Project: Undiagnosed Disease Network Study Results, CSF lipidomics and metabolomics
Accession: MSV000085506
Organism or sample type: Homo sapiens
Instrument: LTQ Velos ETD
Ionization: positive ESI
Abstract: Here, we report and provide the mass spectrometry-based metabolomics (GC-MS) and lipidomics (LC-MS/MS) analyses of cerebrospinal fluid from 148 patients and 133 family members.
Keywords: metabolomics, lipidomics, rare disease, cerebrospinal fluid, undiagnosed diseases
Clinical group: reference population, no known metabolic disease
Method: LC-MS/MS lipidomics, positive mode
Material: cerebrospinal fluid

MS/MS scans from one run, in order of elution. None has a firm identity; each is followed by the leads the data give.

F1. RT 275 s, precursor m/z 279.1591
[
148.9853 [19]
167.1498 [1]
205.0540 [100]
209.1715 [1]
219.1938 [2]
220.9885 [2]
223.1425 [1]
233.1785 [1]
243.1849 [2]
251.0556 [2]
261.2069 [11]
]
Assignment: Ion formula C16H23O4+; adduct and structure open. A better scan would help confirm this. Some main peaks are unassigned, so the spectrum may be mixed.

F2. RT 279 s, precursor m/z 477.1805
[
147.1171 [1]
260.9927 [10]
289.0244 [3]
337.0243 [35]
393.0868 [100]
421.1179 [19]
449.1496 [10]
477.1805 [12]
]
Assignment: Neutral losses: C4H8 to 421.1179. Tentative formulas, best first: C21H33O10S+ 0.25. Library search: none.

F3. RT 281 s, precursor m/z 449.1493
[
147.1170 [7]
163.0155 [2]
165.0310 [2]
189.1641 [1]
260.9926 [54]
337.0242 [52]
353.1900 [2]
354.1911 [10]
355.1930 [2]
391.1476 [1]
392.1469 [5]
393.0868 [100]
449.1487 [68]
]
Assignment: Neutral losses: C4H8 to 393.0868. By mass alone: 147.1170 C11H15+. No confident formula. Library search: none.

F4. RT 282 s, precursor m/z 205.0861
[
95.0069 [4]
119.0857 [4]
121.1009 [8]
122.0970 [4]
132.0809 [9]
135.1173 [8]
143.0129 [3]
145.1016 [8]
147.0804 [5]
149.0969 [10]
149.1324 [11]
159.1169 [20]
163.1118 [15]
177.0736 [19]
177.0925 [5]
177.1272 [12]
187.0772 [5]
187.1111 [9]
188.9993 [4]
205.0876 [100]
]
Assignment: Best ion formula, uncertain: C12H13O3+. A better scan would help confirm this.

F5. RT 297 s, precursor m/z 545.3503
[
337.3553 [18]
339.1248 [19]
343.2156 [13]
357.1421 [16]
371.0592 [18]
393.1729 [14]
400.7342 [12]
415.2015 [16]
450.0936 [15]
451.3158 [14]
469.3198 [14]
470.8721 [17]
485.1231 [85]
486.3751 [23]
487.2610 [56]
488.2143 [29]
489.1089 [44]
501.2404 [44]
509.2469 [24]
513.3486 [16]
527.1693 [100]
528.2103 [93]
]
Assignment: Best ion formula, uncertain: C31H50N2O4P+. This ion alone may not settle the call. Some main peaks are unassigned, so the spectrum may be mixed.

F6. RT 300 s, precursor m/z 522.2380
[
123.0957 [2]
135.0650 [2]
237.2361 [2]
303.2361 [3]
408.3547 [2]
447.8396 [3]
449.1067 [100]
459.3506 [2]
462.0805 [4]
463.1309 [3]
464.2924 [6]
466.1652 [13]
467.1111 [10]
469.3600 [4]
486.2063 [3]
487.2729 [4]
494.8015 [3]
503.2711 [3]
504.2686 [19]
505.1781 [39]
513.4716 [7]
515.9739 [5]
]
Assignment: Best ion formula, uncertain: C32H32N3O4+. A better scan would help confirm this. Some main peaks are unassigned, so the spectrum may be mixed.

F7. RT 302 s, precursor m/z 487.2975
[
263.0467 [1]
319.1098 [19] = C17H20O4P+
375.1726 [100] = C21H28O4P+
431.1378 [2]
431.2350 [14] = C25H36O4P+ (C4H8 lost)
487.2965 [1] = C29H44O4P+ precursor
]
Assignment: [M+H]+ of C29H43O4P; best candidate, uncertain: CC(C)(C)c1cc2c(c(C(C)(C)C)c1)OP(=O)(O)Oc1c(cc(C(C)(C)C)cc1C(C)(C)C)C2. (p = 0.53).
Possible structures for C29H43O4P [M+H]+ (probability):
CC(C)(C)c1cc2c(c(C(C)(C)C)c1)OP(=O)(O)Oc1c(cc(C(C)(C)C)cc1C(C)(C)C)C2 0.53
CC(C)(C)c1ccc2c(C(C)(C)C)c1Cc1c(C(C)(C)C)ccc(c1C(C)(C)C)OP(=O)(O)O2 0.04
COP1(=O)Oc2c(cc(C(C)(C)C)cc2C(C)(C)C)-c2cc(C(C)(C)C)cc(C(C)(C)C)c2O1 0.04
CC(C)(C)c1cc2c(c(C(C)(C)C)c1)Cc1c(cc(C(C)(C)C)cc1C(C)(C)C)OP(=O)(O)O2 0.04
not listed 0.35

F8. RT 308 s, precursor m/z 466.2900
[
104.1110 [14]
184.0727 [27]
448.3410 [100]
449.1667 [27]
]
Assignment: Best ion formula, uncertain: C22H45NO7P+. A better scan would help confirm this. Some main peaks are unassigned, so the spectrum may be mixed.

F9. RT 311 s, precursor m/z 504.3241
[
217.0993 [3]
218.1017 [1]
319.1104 [6] = C17H20O4P+
375.1726 [100] = C21H28O4P+
431.2350 [55] = C25H36O4P+ (C4H11N lost)
447.1728 [1]
448.1731 [3]
487.2979 [15] = C29H44O4P+ (NH3 lost)
]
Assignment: Best ion formula, uncertain: C29H47NO4P+. (p = 0.59).
Possible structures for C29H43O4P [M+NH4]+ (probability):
CC(C)(C)c1cc2c(c(C(C)(C)C)c1)OP(=O)(O)Oc1c(cc(C(C)(C)C)cc1C(C)(C)C)C2 0.47
not listed 0.53

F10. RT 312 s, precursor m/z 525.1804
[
141.0701 [2]
147.1171 [5] = C11H15+
159.0810 [1]
163.0157 [1]
189.1644 [1]
227.0471 [1]
239.0471 [5] = C11H12O4P+
295.1089 [1]
337.0243 [53] = C11H15O8P2+
413.0557 [38] = C17H19O8P2+
469.1179 [100] = C21H27O8P2+ (C4H8 lost)
525.1807 [42] = C25H35O8P2+ precursor
]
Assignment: Best ion formula, uncertain: C25H35O8P2+. (p = 0.67).
Possible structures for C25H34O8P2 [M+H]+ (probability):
CC(C)(C)c1ccc(OP2(=O)OCC3(COP(=O)(Oc4ccccc4)OC3)CO2)c(C(C)(C)C)c1 (in silico) 0.13
not listed 0.87

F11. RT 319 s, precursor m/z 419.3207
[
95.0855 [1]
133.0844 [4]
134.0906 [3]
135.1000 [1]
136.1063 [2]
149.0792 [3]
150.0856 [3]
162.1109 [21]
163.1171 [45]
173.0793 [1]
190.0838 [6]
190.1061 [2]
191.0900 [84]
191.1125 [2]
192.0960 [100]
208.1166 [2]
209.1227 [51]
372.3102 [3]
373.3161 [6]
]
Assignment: Tentative formulas, best first: C23H47O4S+ 0.17. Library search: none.

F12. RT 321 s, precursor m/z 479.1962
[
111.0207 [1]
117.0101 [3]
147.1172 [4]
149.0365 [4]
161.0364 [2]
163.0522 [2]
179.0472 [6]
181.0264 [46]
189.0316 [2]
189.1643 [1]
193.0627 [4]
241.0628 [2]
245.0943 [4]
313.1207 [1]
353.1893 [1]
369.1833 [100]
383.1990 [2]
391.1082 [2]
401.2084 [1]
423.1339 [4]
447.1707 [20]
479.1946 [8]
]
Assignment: Neutral losses: CH4O to 447.1707. Tentative formulas, best first: C21H37O8P2+ 0.14. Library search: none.

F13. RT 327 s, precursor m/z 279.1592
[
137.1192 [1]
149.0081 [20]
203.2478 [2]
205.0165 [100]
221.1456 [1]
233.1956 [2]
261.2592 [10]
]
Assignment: Ion formula C16H23O4+; adduct and structure open. A better scan would help confirm this. Some main peaks are unassigned, so the spectrum may be mixed.

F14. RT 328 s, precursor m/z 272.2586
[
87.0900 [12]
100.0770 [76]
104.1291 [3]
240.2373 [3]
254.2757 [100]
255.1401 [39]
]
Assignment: Ion formula C16H34NO2+; adduct and structure open. A better scan would help confirm this.

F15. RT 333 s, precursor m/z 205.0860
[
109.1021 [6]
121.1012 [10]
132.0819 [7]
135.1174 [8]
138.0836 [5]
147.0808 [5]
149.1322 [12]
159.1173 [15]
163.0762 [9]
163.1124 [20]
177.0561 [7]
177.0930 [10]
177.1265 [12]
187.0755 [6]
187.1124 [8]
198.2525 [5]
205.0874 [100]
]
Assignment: Best ion formula, uncertain: C12H13O3+. A better scan would help confirm this.

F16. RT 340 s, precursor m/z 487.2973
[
263.0468 [1]
319.1098 [19] = C17H20O4P+
375.1727 [100] = C21H28O4P+
431.2351 [15] = C25H36O4P+ (C4H8 lost)
]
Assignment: [M+H]+ of C29H43O4P; best candidate, uncertain: CC(C)(C)c1cc2c(c(C(C)(C)C)c1)OP(=O)(O)Oc1c(cc(C(C)(C)C)cc1C(C)(C)C)C2. (p = 0.54).
Possible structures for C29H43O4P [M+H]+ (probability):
CC(C)(C)c1cc2c(c(C(C)(C)C)c1)OP(=O)(O)Oc1c(cc(C(C)(C)C)cc1C(C)(C)C)C2 0.54
CC(C)(C)c1ccc2c(C(C)(C)C)c1Cc1c(C(C)(C)C)ccc(c1C(C)(C)C)OP(=O)(O)O2 0.04
COP1(=O)Oc2c(cc(C(C)(C)C)cc2C(C)(C)C)-c2cc(C(C)(C)C)cc(C(C)(C)C)c2O1 0.04
CC(C)(C)c1cc2c(c(C(C)(C)C)c1)Cc1c(cc(C(C)(C)C)cc1C(C)(C)C)OP(=O)(O)O2 0.04
not listed 0.34

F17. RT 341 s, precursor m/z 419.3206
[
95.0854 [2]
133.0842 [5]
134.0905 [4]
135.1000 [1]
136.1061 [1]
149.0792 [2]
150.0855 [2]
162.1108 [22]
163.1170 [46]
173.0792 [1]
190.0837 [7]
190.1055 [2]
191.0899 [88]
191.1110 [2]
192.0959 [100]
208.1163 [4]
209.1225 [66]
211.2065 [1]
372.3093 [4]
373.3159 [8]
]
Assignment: Tentative formulas, best first: C23H47O4S+ 0.19. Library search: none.

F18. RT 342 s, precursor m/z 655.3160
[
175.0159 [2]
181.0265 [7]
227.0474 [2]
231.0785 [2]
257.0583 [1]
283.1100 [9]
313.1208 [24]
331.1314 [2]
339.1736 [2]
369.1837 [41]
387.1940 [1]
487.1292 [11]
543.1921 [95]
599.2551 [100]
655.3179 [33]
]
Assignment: Neutral losses: C4H8 to 599.2551. Tentative formulas, best first: C40H44N2NaO5+ 0.32. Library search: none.

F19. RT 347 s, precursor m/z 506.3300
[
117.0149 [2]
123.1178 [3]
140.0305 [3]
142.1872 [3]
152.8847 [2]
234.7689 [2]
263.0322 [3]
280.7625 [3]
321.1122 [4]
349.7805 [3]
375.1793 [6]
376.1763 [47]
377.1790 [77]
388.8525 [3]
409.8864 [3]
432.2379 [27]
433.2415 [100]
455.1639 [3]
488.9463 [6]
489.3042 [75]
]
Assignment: Best ion formula, uncertain: C29H47NO4P+. The selected precursor is its M+2 isotope peak. (p = 0.61)

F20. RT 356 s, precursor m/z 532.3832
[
121.0649 [31] = C8H9O+
131.0705 [4]
133.0862 [100]
147.0807 [13] = C10H11O+
149.0963 [4]
165.0913 [52] = C10H13O2+
177.1124 [30]
191.1071 [6] = C12H15O2+
209.1176 [25] = C12H17O3+
221.1387 [4]
233.1904 [47] = C16H25O+ (*CCOc1ccc(C(C)(C)CC(C)(C)C)cc1)
259.2064 [5] = C18H27O+
271.1540 [3]
277.2167 [89] = C18H29O2+ (*CCOCCOc1ccc(C(C)(C)CC(C)(C)C)cc1)
315.1808 [7] = C16H27O6+
321.2428 [12]
359.2072 [5] = C18H31O7+
375.1728 [80]
403.2335 [32] = C20H35O8+ (*c1ccc(OCCOCCOCCOCCOCCOCCOCCO)cc1)
431.2353 [69]
487.2983 [26]
515.3586 [12] = C28H51O8+ (NH3 lost)
]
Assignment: [M+NH4]+ of C28H50O8, probably CC(C)(C)CC(C)(C)c1ccc(OCCOCCOCCOCCOCCOCCOCCO)cc1. (p = 0.73).
Possible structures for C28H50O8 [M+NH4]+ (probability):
CC(C)(C)CC(C)(C)c1ccc(OCCOCCOCCOCCOCCOCCOCCO)cc1 0.73
not listed 0.27

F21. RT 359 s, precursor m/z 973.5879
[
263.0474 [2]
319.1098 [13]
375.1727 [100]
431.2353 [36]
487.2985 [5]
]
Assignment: Best ion formula, uncertain: C58H87O8P2+. (p = 0.83).
Possible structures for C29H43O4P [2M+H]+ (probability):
CC(C)(C)c1cc2c(c(C(C)(C)C)c1)OP(=O)(O)Oc1c(cc(C(C)(C)C)cc1C(C)(C)C)C2 0.30
not listed 0.70

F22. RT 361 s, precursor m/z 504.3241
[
319.1093 [5] = C17H20O4P+
375.1725 [100] = C21H28O4P+
431.2350 [69] = C25H36O4P+ (C4H11N lost)
487.2981 [21] = C29H44O4P+ (NH3 lost)
]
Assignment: [M+NH4]+ of C29H43O4P; best candidate, uncertain: CC(C)(C)c1cc2c(c(C(C)(C)C)c1)OP(=O)(O)Oc1c(cc(C(C)(C)C)cc1C(C)(C)C)C2. (p = 0.62).
Possible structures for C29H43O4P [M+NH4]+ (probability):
CC(C)(C)c1cc2c(c(C(C)(C)C)c1)OP(=O)(O)Oc1c(cc(C(C)(C)C)cc1C(C)(C)C)C2 0.62
not listed 0.38
